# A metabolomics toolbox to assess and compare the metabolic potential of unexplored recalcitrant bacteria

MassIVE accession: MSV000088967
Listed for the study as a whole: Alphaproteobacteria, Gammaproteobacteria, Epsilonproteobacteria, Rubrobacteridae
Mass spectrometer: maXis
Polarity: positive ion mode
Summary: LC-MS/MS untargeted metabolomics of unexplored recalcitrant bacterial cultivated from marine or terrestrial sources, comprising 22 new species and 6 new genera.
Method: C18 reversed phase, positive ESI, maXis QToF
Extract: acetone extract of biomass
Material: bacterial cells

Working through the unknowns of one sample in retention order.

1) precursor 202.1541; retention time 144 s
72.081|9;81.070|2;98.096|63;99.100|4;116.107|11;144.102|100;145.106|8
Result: Best ion formula, uncertain: C9H20N3O2+. Estimated probability 0.72.
Assigned peaks: 144.102: C7H14NO2+; 116.107: C6H14NO+; 98.096: C6H12N+; 72.081: C4H10N+

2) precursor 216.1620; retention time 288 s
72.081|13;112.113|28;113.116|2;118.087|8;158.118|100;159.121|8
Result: Formula: undetermined. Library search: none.

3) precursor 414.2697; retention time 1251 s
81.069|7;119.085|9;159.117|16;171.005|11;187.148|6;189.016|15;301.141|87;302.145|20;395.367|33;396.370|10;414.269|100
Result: Tentatively Dioctyl Phthalate, CCCCCCCCOC(=O)c1ccccc1C(=O)OCCCCCCCC or a related isomer (C24H38O4, [M+Na]+). The selected precursor is its M+1 isotope peak. Estimated probability 0.50.

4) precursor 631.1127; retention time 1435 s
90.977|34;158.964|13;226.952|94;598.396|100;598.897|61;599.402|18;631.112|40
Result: Reads as inorganic or metal-containing ion. Estimated probability 0.65.

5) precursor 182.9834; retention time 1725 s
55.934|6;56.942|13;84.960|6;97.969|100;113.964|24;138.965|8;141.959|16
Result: Reads as inorganic or metal-containing ion. Estimated probability 0.80.
